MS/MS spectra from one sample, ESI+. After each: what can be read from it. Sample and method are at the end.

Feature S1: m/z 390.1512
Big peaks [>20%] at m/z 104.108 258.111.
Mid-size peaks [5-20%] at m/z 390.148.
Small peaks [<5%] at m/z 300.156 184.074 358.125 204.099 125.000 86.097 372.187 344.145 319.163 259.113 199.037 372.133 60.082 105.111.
Mass differences fit C5H8O4 to 258.111. Fragments with one fitting formula: 104.108 C5H14NO+. Commonly read as 104.108 (choline), though other structures fit. Formula candidates: C15H24N3O9+, score 0.16; C18H25NNaO7+, score 0.15. It comes off at 1.5 min.

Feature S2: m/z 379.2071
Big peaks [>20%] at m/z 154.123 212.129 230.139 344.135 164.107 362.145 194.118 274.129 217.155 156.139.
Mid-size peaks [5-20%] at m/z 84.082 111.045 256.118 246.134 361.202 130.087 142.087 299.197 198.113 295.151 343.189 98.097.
C16H31N2O8+; most likely C16H30N2O8 as [M+H]+. No structure assigned. Estimated probability 0.72. It comes off at 1.5 min.
Peak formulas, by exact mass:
- m/z 84.082 C5H10N+
- m/z 98.097 C6H12N+
- m/z 111.045 C6H7O2+
- m/z 130.087 C6H12NO2+
- m/z 142.087 C7H12NO2+
- m/z 154.123 C9H16NO+
- m/z 156.139 C9H18NO+
- m/z 164.107 C10H14NO+
- m/z 194.118 C11H16NO2+
- m/z 198.113 C10H16NO3+
- m/z 212.129 C11H18NO3+
- m/z 217.155 C10H21N2O3+
- m/z 230.139 C11H20NO4+
- m/z 246.134 C11H20NO5+
- m/z 274.129 C12H20NO6+
- m/z 295.151 C11H23N2O7+ (C5H8O lost)
- m/z 299.197 C15H27N2O4+ (CH4O4 lost)
- m/z 343.189 C16H27N2O6+ (2 H2O lost)

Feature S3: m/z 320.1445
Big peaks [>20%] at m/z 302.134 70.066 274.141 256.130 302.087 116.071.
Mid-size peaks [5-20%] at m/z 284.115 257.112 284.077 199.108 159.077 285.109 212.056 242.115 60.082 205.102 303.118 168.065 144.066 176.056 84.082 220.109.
Mass differences fit H2O + NH3 to 285.109, CH2O2 to 274.141, CH2O2 + H2O to 256.130. Fragments with one fitting formula: 159.077 C6H11N2O3+, 144.066 C6H10NO3+, 116.071 C5H10NO2+, 84.082 C5H10N+, 70.066 C4H8N+. Commonly read as 70.066 (proline immonium), though other structures fit. It comes off at 1.5 min.

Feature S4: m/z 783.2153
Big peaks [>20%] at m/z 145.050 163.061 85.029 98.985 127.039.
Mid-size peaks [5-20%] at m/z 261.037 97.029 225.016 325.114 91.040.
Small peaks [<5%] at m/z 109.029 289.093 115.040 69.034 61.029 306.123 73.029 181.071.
Fragments with one fitting formula: 163.061 C6H11O5+, 145.050 C6H9O4+, 127.039 C6H7O3+, 97.029 C5H5O2+, 91.040 C3H7O3+, 85.029 C4H5O2+. Commonly read as 163.061 (hexose oxonium), though other structures fit. It comes off at 1.5 min.

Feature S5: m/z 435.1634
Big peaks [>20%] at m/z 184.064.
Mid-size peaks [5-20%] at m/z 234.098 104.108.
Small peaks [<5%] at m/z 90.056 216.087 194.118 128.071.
Fragments with one fitting formula: 104.108 C5H14NO+. Formula candidates: C16H28N4O8P+, score 0.14. It comes off at 1.5 min.

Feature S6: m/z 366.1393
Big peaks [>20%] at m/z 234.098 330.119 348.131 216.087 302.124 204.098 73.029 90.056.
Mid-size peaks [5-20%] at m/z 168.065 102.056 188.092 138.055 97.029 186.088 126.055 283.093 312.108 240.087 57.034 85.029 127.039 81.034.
C14H24NO10+; most likely C14H23NO10 as [M+H]+. No structure assigned. Estimated probability 0.83. It comes off at 1.5 min.
Peak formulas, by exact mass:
- m/z 57.034 C3H5O+
- m/z 73.029 C3H5O2+
- m/z 81.034 C5H5O+
- m/z 85.029 C4H5O2+
- m/z 90.056 C3H8NO2+
- m/z 97.029 C5H5O2+
- m/z 102.056 C4H8NO2+
- m/z 126.055 C6H8NO2+
- m/z 127.039 C6H7O3+
- m/z 138.055 C7H8NO2+
- m/z 168.065 C8H10NO3+
- m/z 188.092 C8H14NO4+
- m/z 216.087 C9H14NO5+
- m/z 234.098 C9H16NO6+
- m/z 240.087 C11H14NO5+
- m/z 302.124 C13H20NO7+ (CH2O2 + H2O lost)
- m/z 312.108 C14H18NO7+ (3 H2O lost)
- m/z 330.119 C14H20NO8+ (2 H2O lost)
- m/z 348.131 C14H22NO9+ (H2O lost)

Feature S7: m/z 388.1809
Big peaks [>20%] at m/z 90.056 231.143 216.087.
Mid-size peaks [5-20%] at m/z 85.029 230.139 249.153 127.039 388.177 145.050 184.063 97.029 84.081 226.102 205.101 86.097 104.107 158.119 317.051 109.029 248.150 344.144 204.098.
Tentative composition C14H30NO11+. This ion alone may not settle the call. Estimated probability 0.53. It comes off at 1.5 min.
Peak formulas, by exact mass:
- m/z 84.081 C5H10N+
- m/z 85.029 C4H5O2+
- m/z 86.097 C5H12N+
- m/z 90.056 C3H8NO2+
- m/z 97.029 C5H5O2+
- m/z 104.107 C5H14NO+
- m/z 109.029 C6H5O2+
- m/z 127.039 C6H7O3+
- m/z 145.050 C6H9O4+
- m/z 158.119 C8H16NO2+
- m/z 248.150 C11H22NO5+

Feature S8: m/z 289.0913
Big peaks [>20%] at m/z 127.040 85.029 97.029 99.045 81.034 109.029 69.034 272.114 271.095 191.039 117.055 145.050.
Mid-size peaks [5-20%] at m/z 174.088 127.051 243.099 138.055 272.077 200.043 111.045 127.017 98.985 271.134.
Mass differences fit C6H10O5 to 127.040, C6H12O6 to 109.029. Fragments with one fitting formula: 174.088 C6H12N3O3+, 138.055 C7H8NO2+, 127.051 C5H7N2O2+, 127.040 C6H7O3+, 117.055 C5H9O3+, 111.045 C6H7O2+, 109.029 C6H5O2+, 99.045 C5H7O2+, 97.029 C5H5O2+, 85.029 C4H5O2+, 81.034 C5H5O+, 69.034 C4H5O+. It comes off at 1.5 min.

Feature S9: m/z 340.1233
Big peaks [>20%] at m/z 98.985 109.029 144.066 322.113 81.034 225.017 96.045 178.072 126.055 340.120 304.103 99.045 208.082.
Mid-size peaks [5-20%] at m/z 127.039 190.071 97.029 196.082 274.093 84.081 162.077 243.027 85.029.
C12H22NO10+; most likely C12H21NO10 as [M+H]+. No structure assigned. This scan alone may not settle the call. Estimated probability 0.78. It comes off at 1.5 min.
Peak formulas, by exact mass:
- m/z 81.034 C5H5O+
- m/z 84.081 C5H10N+
- m/z 85.029 C4H5O2+
- m/z 96.045 C5H6NO+
- m/z 97.029 C5H5O2+
- m/z 99.045 C5H7O2+
- m/z 109.029 C6H5O2+
- m/z 126.055 C6H8NO2+
- m/z 127.039 C6H7O3+
- m/z 144.066 C6H10NO3+
- m/z 162.077 C6H12NO4+
- m/z 178.072 C6H12NO5+
- m/z 190.071 C7H12NO5+
- m/z 196.082 C6H14NO6+
- m/z 208.082 C7H14NO6+
- m/z 274.093 C11H16NO7+ (CH6O3 lost)
- m/z 304.103 C12H18NO8+ (2 H2O lost)

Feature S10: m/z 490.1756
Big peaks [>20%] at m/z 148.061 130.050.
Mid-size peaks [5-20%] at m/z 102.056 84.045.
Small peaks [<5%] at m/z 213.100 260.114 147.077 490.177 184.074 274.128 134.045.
Reads as magnesium adduct ion (MgC17H30N4O11+). Estimated probability 0.56. It comes off at 1.5 min.

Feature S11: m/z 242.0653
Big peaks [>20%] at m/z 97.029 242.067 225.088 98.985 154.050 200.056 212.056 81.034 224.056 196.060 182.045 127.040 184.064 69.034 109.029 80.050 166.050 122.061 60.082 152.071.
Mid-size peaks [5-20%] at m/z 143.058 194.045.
Tentative composition C10H12NO6+. Estimated probability 0.58. It comes off at 1.5 min.
Peak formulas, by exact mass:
- m/z 69.034 C4H5O+
- m/z 80.050 C5H6N+
- m/z 81.034 C5H5O+
- m/z 97.029 C5H5O2+
- m/z 109.029 C6H5O2+
- m/z 122.061 C7H8NO+
- m/z 127.040 C6H7O3+
- m/z 152.071 C8H10NO2+ (C2H2O4 lost)
- m/z 154.050 C7H8NO3+ (C3H4O3 lost)
- m/z 166.050 C8H8NO3+ (C2H4O3 lost)
- m/z 182.045 C8H8NO4+ (C2H4O2 lost)
- m/z 194.045 C9H8NO4+ (CH4O2 lost)
- m/z 196.060 C9H10NO4+ (CH2O2 lost)
- m/z 200.056 C8H10NO5+ (C2H2O lost)
- m/z 212.056 C9H10NO5+ (CH2O lost)
- m/z 224.056 C10H10NO5+ (H2O lost)
- m/z 242.067 C10H12NO6+ (precursor)

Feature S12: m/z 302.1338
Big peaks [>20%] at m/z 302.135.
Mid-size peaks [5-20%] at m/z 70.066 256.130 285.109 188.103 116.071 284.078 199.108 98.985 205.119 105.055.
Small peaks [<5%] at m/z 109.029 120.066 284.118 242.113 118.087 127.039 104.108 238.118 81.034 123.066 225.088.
Tentative composition C12H20N3O6+. Estimated probability 0.56. It comes off at 1.5 min.
Peak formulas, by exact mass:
- m/z 70.066 C4H8N+
- m/z 81.034 C5H5O+
- m/z 104.108 C5H14NO+
- m/z 105.055 C4H9O3+
- m/z 109.029 C6H5O2+
- m/z 116.071 C5H10NO2+
- m/z 118.087 C5H12NO2+
- m/z 120.066 C4H10NO3+
- m/z 123.066 C4H11O4+
- m/z 127.039 C6H7O3+
- m/z 188.103 C7H14N3O3+
- m/z 199.108 C9H15N2O3+
- m/z 205.119 C8H17N2O4+ (C4H3NO2 lost)
- m/z 225.088 C10H13N2O4+ (C2H7NO2 lost)
- m/z 256.130 C11H18N3O4+ (CH2O2 lost)
- m/z 285.109 C12H17N2O6+ (NH3 lost)
- m/z 302.135 C12H20N3O6+ (precursor)

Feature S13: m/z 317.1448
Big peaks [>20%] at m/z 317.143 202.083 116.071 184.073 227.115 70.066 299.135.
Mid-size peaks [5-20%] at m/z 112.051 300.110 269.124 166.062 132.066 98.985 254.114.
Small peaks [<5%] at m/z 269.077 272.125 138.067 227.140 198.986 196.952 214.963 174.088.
Mass differences fit H2O to 299.135. Fragments with one fitting formula: 132.066 C5H10NO3+, 116.071 C5H10NO2+, 112.051 C4H6N3O+, 70.066 C4H8N+. Commonly read as 70.066 (proline immonium), though other structures fit. It comes off at 1.5 min.

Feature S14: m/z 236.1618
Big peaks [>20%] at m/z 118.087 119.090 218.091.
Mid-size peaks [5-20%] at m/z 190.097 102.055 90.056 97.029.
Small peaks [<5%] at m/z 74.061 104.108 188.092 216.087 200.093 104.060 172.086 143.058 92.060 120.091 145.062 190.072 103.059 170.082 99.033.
Fragments with one fitting formula: 118.087 C5H12NO2+, 102.055 C4H8NO2+, 90.056 C3H8NO2+. It comes off at 1.5 min.

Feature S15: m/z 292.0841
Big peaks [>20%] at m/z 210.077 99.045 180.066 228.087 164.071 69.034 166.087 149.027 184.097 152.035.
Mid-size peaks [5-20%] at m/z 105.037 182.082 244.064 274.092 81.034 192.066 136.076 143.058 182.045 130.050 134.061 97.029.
Fragments with one fitting formula: 136.076 C8H10NO+, 130.050 C5H8NO3+, 99.045 C5H7O2+, 97.029 C5H5O2+, 81.034 C5H5O+, 69.034 C4H5O+. Formula candidates: C11H18NO6S+, score 0.46. It comes off at 1.5 min.

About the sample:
Source given for the study: cereal vinegar sediment (food)
Mass spectrometer: Q Exactive HF-X
Method: positive mode, HSS T3, Q Exactive HF-X
Extract: 80% methanol
Material: cereal vinegar sediment
Dataset: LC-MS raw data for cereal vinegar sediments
Tags: cereal vinegar sediment, LC-MS
Repository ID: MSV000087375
